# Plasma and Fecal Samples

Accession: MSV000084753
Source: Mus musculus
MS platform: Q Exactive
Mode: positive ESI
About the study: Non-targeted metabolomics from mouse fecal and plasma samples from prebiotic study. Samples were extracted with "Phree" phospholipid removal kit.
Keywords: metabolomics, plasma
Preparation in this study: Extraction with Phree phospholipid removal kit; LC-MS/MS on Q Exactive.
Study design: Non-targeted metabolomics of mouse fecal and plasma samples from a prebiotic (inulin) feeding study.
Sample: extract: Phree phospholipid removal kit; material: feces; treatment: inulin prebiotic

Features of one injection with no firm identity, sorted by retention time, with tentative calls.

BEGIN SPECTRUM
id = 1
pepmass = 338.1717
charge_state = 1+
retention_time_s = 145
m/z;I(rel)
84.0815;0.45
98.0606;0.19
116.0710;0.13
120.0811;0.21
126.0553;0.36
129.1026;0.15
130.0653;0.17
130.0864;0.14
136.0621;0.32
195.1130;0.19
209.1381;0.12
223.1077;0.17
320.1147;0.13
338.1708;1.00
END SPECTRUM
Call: Likely formula C16H23N3O5 ([M+H]+, ion C16H24N3O5+).
Peak formulas, by exact mass: 338.1708 = precursor; 223.1077 = C11H15N2O3+; 195.1130 = C10H15N2O2+; 130.0864 = C6H12NO2+; 130.0653 = C9H8N+; 129.1026 = C6H13N2O+; 126.0553 = C6H8NO2+; 120.0811 = C8H10N+; 116.0710 = C5H10NO2+; 98.0606 = C5H8NO+; 84.0815 = C5H10N+

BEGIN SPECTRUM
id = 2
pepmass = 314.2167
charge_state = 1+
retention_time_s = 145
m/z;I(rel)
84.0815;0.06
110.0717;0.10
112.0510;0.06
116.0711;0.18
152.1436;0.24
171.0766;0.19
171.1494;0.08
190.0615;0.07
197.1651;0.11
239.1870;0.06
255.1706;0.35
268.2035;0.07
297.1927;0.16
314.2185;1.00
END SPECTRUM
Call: Fragments with one fitting formula: 152.1436 C10H18N+, 116.0711 C5H10NO2+, 84.0815 C5H10N+. Possible markers: 84.0815 (lysine or pipecolate immonium). No formula scored well. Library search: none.

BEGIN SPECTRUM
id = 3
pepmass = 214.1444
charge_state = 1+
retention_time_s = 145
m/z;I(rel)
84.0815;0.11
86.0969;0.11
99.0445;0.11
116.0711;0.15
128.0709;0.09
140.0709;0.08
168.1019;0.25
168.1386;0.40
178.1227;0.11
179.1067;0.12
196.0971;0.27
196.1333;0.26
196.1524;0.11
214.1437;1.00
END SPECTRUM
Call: Likely formula C11H19NO3 ([M+H]+, ion C11H20NO3+).
Peak formulas, by exact mass: 214.1437 = precursor; 196.1333 = C11H18NO2+ (H2O lost); 179.1067 = C11H15O2+ (H2O + NH3 lost); 178.1227 = C11H16NO+ (2 H2O lost); 168.1386 = C10H18NO+ (CH2O2 lost); 168.1019 = C9H14NO2+ (C2H6O lost); 140.0709 = C7H10NO2+ (C4H10O lost); 128.0709 = C6H10NO2+ (C5H10O lost); 116.0711 = C5H10NO2+ (C6H10O lost); 99.0445 = C5H7O2+; 86.0969 = C5H12N+; 84.0815 = C5H10N+

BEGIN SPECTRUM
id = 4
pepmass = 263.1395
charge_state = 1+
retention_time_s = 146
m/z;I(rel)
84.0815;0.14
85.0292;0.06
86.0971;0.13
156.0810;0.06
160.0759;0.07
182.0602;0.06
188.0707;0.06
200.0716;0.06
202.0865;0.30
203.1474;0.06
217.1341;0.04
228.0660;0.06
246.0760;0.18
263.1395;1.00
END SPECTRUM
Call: Likely formula C14H18N2O3 ([M+H]+, ion C14H19N2O3+).
Peak formulas, by exact mass: 263.1395 = precursor; 217.1341 = C13H17N2O+ (CH2O2 lost); 202.0865 = C12H12NO2+ (C2H7NO lost); 200.0716 = C12H10NO2+ (C2H9NO lost); 188.0707 = C11H10NO2+ (C3H9NO lost); 182.0602 = C12H8NO+ (C2H11NO2 lost); 160.0759 = C10H10NO+; 156.0810 = C11H10N+; 86.0971 = C5H12N+; 85.0292 = C4H5O2+; 84.0815 = C5H10N+

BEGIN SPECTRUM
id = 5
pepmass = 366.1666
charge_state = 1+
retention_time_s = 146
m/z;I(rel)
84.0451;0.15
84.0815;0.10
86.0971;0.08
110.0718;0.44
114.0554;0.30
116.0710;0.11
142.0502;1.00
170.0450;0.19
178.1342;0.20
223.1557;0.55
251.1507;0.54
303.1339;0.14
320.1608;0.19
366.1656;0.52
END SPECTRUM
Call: Losses from the precursor: CH2O2 to 320.1608. Fragments with one fitting formula: 142.0502 C6H8NO3+, 116.0710 C5H10NO2+, 114.0554 C5H8NO2+, 86.0971 C5H12N+, 84.0815 C5H10N+, 84.0451 C4H6NO+. No formula scored well. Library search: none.

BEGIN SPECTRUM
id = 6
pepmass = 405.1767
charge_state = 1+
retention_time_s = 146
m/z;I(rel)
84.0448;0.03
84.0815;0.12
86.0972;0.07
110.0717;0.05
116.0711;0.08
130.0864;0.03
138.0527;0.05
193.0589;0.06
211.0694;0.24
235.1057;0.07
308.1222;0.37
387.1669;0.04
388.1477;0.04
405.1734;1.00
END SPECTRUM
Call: Losses from the precursor: H2O to 387.1669. Fragments with one fitting formula: 116.0711 C5H10NO2+, 86.0972 C5H12N+, 84.0815 C5H10N+, 84.0448 C4H6NO+. Possible markers: 86.0972 (leucine or isoleucine immonium), 84.0815 (lysine or pipecolate immonium). No formula scored well. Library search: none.

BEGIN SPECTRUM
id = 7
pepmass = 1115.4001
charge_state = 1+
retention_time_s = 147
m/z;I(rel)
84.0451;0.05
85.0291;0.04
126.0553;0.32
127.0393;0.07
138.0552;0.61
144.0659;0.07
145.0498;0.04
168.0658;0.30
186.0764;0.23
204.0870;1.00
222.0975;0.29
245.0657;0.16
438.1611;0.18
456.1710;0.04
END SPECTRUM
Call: Fragments with one fitting formula: 144.0659 C6H10NO3+, 138.0552 C7H8NO2+, 127.0393 C6H7O3+, 126.0553 C6H8NO2+, 84.0451 C4H6NO+. No formula scored well. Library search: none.

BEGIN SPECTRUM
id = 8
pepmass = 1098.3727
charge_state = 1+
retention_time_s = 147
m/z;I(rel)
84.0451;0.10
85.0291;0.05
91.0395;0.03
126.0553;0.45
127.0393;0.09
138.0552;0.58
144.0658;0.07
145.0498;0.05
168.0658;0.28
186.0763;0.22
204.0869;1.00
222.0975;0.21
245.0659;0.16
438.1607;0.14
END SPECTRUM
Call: Fragments with one fitting formula: 144.0658 C6H10NO3+, 138.0552 C7H8NO2+, 127.0393 C6H7O3+, 126.0553 C6H8NO2+, 84.0451 C4H6NO+. No formula scored well. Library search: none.

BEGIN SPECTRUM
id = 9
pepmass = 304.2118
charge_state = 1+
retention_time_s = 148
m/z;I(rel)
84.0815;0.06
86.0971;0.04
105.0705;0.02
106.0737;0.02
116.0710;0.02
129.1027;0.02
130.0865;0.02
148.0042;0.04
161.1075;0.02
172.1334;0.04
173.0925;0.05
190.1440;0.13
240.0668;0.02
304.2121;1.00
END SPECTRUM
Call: Best ion formula, uncertain: C15H30NO5+. This spectrum alone may not be enough to confirm it.
Peak formulas, by exact mass: 304.2121 = precursor; 190.1440 = C9H20NO3+; 172.1334 = C9H18NO2+; 105.0705 = C8H9+

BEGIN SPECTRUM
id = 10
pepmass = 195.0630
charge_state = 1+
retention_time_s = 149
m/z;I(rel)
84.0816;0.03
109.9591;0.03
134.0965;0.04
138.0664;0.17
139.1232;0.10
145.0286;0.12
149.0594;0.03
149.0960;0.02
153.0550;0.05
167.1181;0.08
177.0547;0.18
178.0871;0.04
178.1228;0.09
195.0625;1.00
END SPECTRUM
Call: Fragments with one fitting formula: 153.0550 C8H9O3+, 138.0664 C6H8N3O+. No formula scored well. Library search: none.

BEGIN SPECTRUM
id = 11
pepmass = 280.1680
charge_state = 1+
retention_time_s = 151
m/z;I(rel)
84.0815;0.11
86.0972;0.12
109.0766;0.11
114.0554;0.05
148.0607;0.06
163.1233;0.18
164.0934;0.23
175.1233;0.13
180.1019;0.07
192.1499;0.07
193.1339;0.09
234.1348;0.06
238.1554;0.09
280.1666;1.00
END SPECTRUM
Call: Fragments with one fitting formula: 109.0766 C6H9N2+, 86.0972 C5H12N+, 84.0815 C5H10N+. Possible markers: 86.0972 (leucine or isoleucine immonium), 84.0815 (lysine or pipecolate immonium). No formula scored well. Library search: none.

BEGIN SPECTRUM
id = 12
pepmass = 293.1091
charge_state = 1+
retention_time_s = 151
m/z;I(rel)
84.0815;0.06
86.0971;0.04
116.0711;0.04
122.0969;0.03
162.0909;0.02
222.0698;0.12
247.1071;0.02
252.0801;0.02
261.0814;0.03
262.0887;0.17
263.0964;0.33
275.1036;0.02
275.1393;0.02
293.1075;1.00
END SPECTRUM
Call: Fragments with one fitting formula: 122.0969 C8H12N+, 86.0971 C5H12N+, 84.0815 C5H10N+. Possible markers: 84.0815 (lysine or pipecolate immonium). No formula scored well. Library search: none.

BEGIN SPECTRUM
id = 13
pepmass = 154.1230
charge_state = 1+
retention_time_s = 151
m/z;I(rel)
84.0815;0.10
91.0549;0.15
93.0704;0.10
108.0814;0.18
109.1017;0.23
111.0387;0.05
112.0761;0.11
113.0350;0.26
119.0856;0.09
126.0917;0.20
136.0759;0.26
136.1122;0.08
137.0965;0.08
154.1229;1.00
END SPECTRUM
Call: The ion is C9H16NO+.
Peak formulas, by exact mass: 154.1229 = precursor; 137.0965 = C9H13O+ (NH3 lost); 136.1122 = C9H14N+ (H2O lost); 126.0917 = C7H12NO+ (C2H4 lost); 119.0856 = C9H11+ (H2O + NH3 lost); 112.0761 = C6H10NO+ (C3H6 lost); 109.1017 = C8H13+ (CH3NO lost); 108.0814 = C7H10N+ (C2H6O lost); 93.0704 = C7H9+ (C2H7NO lost); 91.0549 = C7H7+ (C2H9NO lost); 84.0815 = C5H10N+ (C4H6O lost)
Ranked candidates for C9H17NO2 [M+H-H2O]+: gabapentin, NCC1(CC(=O)O)CCCCC1 (0.18); 2-aminonon-5-enoic acid, CCCC=CCCC(N)C(=O)O (0.03); none of these (0.79)

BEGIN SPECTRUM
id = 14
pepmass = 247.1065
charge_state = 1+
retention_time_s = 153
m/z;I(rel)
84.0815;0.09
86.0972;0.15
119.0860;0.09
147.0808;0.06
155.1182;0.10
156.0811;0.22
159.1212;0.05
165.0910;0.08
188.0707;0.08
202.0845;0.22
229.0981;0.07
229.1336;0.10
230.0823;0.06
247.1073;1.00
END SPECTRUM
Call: Likely formula C13H14N2O3 ([M+H]+, ion C13H15N2O3+). A better scan would help confirm this.
Peak formulas, by exact mass: 247.1073 = precursor; 230.0823 = C13H12NO3+ (NH3 lost); 229.0981 = C13H13N2O2+ (H2O lost); 188.0707 = C11H10NO2+ (C2H5NO lost); 165.0910 = C10H13O2+ (C3H2N2O lost); 156.0811 = C11H10N+ (C2H5NO3 lost); 147.0808 = C10H11O+; 119.0860 = C9H11+; 84.0815 = C5H10N+
Ranked candidates for C13H14N2O3 [M+H]+: O=C(O)C1Cc2c([nH]c3ccccc23)C(CO)N1 (0.31); 2-amino-5-(1H-indol-3-yl)-4-oxopentanoic acid, NC(CC(=O)Cc1c[nH]c2ccccc12)C(=O)O (0.03); none of these (0.66)

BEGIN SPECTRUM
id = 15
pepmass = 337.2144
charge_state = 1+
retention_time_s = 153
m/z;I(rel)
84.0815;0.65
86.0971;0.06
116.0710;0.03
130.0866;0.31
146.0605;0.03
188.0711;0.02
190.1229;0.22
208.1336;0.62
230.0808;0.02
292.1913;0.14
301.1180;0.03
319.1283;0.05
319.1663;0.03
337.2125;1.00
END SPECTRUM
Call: Best ion formula, uncertain: C18H29N2O4+.
Peak formulas, by exact mass: 337.2125 = precursor; 292.1913 = C17H26NO3+ (CH3NO lost); 208.1336 = C12H18NO2+; 190.1229 = C12H16NO+; 146.0605 = C9H8NO+; 130.0866 = C6H12NO2+; 116.0710 = C5H10NO2+; 86.0971 = C5H12N+; 84.0815 = C5H10N+

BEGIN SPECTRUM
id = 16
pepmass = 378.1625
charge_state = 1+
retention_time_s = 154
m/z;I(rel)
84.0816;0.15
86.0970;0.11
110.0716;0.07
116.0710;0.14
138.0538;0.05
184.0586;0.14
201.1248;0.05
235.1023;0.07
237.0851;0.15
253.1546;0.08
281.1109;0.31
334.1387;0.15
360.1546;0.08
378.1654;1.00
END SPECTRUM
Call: Fragments with one fitting formula: 116.0710 C5H10NO2+, 110.0716 C5H8N3+, 86.0970 C5H12N+, 84.0816 C5H10N+. Possible markers: 110.0716 (histidine immonium), 86.0970 (leucine or isoleucine immonium), 84.0816 (lysine or pipecolate immonium). No formula scored well. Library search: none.

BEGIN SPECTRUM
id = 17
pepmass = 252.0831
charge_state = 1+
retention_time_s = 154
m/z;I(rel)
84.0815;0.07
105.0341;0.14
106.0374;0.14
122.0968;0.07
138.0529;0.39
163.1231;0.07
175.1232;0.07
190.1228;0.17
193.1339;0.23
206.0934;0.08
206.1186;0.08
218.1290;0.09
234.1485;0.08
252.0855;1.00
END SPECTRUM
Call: Fragments with one fitting formula: 122.0968 C8H12N+, 84.0815 C5H10N+. Possible markers: 84.0815 (lysine or pipecolate immonium). No formula scored well. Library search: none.

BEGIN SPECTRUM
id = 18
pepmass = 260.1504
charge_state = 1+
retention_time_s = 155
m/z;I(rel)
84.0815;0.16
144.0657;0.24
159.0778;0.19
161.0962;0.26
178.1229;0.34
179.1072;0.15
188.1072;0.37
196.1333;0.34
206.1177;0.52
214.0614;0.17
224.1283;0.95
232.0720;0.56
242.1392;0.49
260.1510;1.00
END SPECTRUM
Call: Best ion formula, uncertain: C12H22NO5+.
Peak formulas, by exact mass: 260.1510 = precursor; 242.1392 = C12H20NO4+ (H2O lost); 224.1283 = C12H18NO3+ (2 H2O lost); 206.1177 = C12H16NO2+ (3 H2O lost); 196.1333 = C11H18NO2+ (CH2O2 + H2O lost); 188.1072 = C12H14NO+ (H8O4 lost); 179.1072 = C11H15O2+ (CH7NO3 lost); 178.1229 = C11H16NO+ (CH6O4 lost); 161.0962 = C11H13O+ (CH9NO4 lost); 144.0657 = C6H10NO3+; 84.0815 = C5H10N+

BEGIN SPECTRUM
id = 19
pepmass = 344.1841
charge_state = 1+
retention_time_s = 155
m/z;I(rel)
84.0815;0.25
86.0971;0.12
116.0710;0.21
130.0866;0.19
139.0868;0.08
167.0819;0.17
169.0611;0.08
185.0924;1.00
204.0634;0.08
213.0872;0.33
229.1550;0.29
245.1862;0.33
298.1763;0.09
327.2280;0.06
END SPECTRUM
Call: Likely formula C15H25N3O6 ([M+H]+, ion C15H26N3O6+).
Peak formulas, by exact mass: 298.1763 = C14H24N3O4+ (CH2O2 lost); 245.1862 = C12H25N2O3+ (C3HNO3 lost); 229.1550 = C11H21N2O3+; 213.0872 = C9H13N2O4+; 185.0924 = C8H13N2O3+; 169.0611 = C7H9N2O3+; 167.0819 = C8H11N2O2+; 139.0868 = C7H11N2O+; 130.0866 = C6H12NO2+; 116.0710 = C5H10NO2+; 86.0971 = C5H12N+; 84.0815 = C5H10N+

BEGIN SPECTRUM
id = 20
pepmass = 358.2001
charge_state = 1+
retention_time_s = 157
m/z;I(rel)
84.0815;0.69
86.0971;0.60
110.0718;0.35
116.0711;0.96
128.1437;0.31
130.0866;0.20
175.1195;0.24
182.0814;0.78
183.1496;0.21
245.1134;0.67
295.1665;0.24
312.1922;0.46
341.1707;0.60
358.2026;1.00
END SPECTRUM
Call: Best ion formula, uncertain: C21H28NO4+.
Peak formulas, by exact mass: 358.2026 = precursor; 182.0814 = C9H12NO3+; 130.0866 = C6H12NO2+; 128.1437 = C8H18N+; 116.0711 = C5H10NO2+; 86.0971 = C5H12N+; 84.0815 = C5H10N+

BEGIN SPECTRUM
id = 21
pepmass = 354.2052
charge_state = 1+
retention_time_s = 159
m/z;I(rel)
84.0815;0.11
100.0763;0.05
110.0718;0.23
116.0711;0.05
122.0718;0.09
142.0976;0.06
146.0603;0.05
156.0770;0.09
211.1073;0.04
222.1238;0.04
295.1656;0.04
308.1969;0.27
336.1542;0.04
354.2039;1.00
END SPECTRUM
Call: Likely formula C17H27N3O5 ([M+H]+, ion C17H28N3O5+).
Peak formulas, by exact mass: 354.2039 = precursor; 308.1969 = C16H26N3O3+ (CH2O2 lost); 295.1656 = C15H23N2O4+ (C2H5NO lost); 222.1238 = C11H16N3O2+; 211.1073 = C10H15N2O3+; 156.0770 = C6H10N3O2+; 146.0603 = C9H8NO+; 142.0976 = C6H12N3O+; 122.0718 = C6H8N3+; 116.0711 = C5H10NO2+; 110.0718 = C5H8N3+; 100.0763 = C5H10NO+; 84.0815 = C5H10N+

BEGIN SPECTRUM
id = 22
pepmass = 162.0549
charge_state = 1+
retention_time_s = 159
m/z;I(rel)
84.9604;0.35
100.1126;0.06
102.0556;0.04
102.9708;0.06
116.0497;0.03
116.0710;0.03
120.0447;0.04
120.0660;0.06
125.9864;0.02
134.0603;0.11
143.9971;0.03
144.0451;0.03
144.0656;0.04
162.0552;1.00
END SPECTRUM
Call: Likely formula C9H7NO2 ([M+H]+, ion C9H8NO2+).

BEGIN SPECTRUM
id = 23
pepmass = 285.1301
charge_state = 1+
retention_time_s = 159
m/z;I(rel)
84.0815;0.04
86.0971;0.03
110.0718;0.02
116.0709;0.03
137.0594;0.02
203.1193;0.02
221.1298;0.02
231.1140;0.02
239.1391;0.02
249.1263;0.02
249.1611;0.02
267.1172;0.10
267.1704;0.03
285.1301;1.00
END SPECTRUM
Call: Fragments with one fitting formula: 116.0709 C5H10NO2+, 84.0815 C5H10N+. Possible markers: 84.0815 (lysine or pipecolate immonium). No formula scored well. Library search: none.

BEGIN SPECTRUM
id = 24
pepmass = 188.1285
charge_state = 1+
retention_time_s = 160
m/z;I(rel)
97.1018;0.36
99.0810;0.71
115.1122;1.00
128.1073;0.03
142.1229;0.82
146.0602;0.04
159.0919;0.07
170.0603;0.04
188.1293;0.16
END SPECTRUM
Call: Tentatively 2-amino-4-oxononanoic acid, CCCCCC(=O)CC(N)C(=O)O (C9H17NO3, [M+H]+).
Peak formulas, by exact mass: 188.1293 = precursor; 142.1229 = C8H16NO+ (CH2O2 lost); 115.1122 = C7H15O+ (C2H3NO2 lost); 99.0810 = C6H11O+ (C3H7NO2 lost); 97.1018 = C7H13+ (C2H5NO3 lost)
Ranked candidates for C9H17NO3 [M+H]+: 2-amino-4-oxononanoic acid, CCCCCC(=O)CC(N)C(=O)O (0.63); none of these (0.37)

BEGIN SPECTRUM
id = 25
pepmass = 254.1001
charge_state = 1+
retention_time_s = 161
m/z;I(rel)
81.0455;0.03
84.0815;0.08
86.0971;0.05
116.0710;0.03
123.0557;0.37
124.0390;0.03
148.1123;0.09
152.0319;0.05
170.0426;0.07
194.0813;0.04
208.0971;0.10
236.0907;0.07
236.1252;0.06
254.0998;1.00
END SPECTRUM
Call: The ion is C10H17NNaO5+. This ion alone may not settle the call.

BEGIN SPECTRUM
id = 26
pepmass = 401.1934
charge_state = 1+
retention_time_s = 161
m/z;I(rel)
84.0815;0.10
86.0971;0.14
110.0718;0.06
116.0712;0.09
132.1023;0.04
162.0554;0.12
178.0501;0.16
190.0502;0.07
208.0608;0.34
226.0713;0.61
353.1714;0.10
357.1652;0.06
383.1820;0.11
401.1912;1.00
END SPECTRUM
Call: Fragments with one fitting formula: 132.1023 C6H14NO2+, 116.0712 C5H10NO2+, 86.0971 C5H12N+, 84.0815 C5H10N+. Possible markers: 84.0815 (lysine or pipecolate immonium). Candidate ion formulas, none certain: C18H29N2O8+ 0.34. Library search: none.

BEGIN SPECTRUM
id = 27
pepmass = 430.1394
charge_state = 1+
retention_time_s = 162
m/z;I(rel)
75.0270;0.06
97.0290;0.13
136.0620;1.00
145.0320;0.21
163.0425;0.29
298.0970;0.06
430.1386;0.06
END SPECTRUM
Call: Likely formula C16H23N5O7S ([M+H]+, ion C16H24N5O7S+).
Peak formulas, by exact mass: 430.1386 = precursor; 298.0970 = C11H16N5O3S+; 163.0425 = C6H11O3S+; 145.0320 = C6H9O2S+; 136.0620 = C5H6N5+; 97.0290 = C5H5O2+; 75.0270 = C3H7S+
Ranked candidates for C16H23N5O7S [M+H]+: CSCC1OC(n2cnc3c(NC4OC(CO)C(O)C4O)ncnc32)C(O)C1O (in silico) (0.20); none of these (0.80)

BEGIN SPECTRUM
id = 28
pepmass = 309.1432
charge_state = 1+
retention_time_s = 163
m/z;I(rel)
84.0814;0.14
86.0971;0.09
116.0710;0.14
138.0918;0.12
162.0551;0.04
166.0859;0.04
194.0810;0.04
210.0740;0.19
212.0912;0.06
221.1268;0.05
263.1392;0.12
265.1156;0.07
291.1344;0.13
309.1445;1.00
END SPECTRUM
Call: Losses from the precursor: CH2O2 to 263.1392. Fragments with one fitting formula: 138.0918 C8H12NO+, 116.0710 C5H10NO2+, 86.0971 C5H12N+, 84.0814 C5H10N+. Possible markers: 86.0971 (leucine or isoleucine immonium), 84.0814 (lysine or pipecolate immonium). No formula scored well. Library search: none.

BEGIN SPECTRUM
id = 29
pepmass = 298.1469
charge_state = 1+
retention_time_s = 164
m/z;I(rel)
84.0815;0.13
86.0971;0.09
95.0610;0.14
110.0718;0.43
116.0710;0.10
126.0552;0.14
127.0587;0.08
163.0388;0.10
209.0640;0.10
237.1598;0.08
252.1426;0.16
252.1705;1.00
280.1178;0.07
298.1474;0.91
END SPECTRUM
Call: Losses from the precursor: CH2O2 to 252.1426. Fragments with one fitting formula: 126.0552 C6H8NO2+, 116.0710 C5H10NO2+, 95.0610 C5H7N2+, 86.0971 C5H12N+, 84.0815 C5H10N+. No formula scored well. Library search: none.
